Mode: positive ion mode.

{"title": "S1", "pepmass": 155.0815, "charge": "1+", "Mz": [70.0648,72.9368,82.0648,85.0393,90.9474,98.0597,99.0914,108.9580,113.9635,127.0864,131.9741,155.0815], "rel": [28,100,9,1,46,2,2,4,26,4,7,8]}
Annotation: Peaks explained: 82.0648 C5H8N+, 70.0648 C4H8N+. Tentative composition C7H11N2O2+. Some main peaks are unassigned, so the spectrum may be mixed. It comes off at 220 s.

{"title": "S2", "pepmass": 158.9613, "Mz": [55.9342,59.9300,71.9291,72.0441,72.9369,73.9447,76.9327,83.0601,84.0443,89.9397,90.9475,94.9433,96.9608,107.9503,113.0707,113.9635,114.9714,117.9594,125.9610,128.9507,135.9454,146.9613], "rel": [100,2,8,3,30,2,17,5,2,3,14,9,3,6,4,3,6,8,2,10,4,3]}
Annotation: Reads as inorganic or metal-containing ion. Confidence 0.80. It comes off at 224 s.

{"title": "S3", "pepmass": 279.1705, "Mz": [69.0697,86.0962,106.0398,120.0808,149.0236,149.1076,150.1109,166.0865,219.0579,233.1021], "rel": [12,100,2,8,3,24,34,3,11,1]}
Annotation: Assigned ions: 149.1076 C9H13N2+, 120.0808 C8H10N+, 86.0962 C5H12N+, 69.0697 C5H9+. Tentatively H-Ile-Phe, CCC(C)C(N)C(=O)NC(Cc1ccccc1)C(=O)O or a related isomer (C15H22N2O3, [M+H]+). Confidence 0.66. It comes off at 225 s.
Possible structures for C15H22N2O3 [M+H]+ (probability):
- H-Ile-Phe, CCC(C)C(N)C(=O)NC(Cc1ccccc1)C(=O)O (0.37)
- not listed (0.63)

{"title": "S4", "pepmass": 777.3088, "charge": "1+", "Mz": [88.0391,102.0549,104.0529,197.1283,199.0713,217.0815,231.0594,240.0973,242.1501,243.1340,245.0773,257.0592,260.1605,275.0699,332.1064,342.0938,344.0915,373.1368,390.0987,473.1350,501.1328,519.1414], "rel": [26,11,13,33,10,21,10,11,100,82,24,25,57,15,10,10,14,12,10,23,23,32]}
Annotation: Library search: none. No formula scored well. Small ions: 102.0549 C4H8NO2+, 88.0391 C3H6NO2+. It comes off at 227 s.

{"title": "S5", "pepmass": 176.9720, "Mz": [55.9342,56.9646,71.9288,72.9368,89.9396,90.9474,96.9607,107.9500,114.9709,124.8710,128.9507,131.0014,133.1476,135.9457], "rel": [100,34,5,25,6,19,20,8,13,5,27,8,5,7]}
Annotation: Reads as inorganic or metal-containing ion. Confidence 0.80. It comes off at 228 s.

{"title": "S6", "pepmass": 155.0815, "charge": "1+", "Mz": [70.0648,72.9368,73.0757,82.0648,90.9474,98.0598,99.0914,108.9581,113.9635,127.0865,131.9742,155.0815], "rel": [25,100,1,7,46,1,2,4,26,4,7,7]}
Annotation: Tentative composition C7H11N2O2+. Some main peaks are unassigned, so the spectrum may be mixed. It comes off at 228 s.

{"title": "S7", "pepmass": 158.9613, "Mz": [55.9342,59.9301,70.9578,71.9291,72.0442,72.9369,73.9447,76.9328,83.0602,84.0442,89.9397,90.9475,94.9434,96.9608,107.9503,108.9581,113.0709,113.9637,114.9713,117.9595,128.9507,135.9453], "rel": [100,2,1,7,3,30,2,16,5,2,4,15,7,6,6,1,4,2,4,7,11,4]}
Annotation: Reads as inorganic or metal-containing ion. Confidence 0.80. It comes off at 228 s.

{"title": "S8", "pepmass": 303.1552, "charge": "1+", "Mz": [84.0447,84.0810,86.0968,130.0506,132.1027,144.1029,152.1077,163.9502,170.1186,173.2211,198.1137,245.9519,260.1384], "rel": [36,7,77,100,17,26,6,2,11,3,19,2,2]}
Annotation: Ion C13H23N2O6+, likely [M+H]+ of C13H22N2O6; structure open. Likely class: Carboxylic acids and derivatives. This scan alone may not settle the call. Confidence 0.93. It comes off at 229 s.
Possible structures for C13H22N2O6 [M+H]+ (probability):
- CC(=O)NC(CCC(=O)NC(CC(C)C)C(=O)O)C(=O)O (in silico) (0.17)
- not listed (0.83)

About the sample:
Organism: Amycolatopsis japonicum
Mass spectrometer: Orbitrap ID-X
Preparation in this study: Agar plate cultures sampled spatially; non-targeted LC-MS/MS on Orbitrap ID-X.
Setting: agar plate
Genotype: EDDS gene deletion mutant
Project: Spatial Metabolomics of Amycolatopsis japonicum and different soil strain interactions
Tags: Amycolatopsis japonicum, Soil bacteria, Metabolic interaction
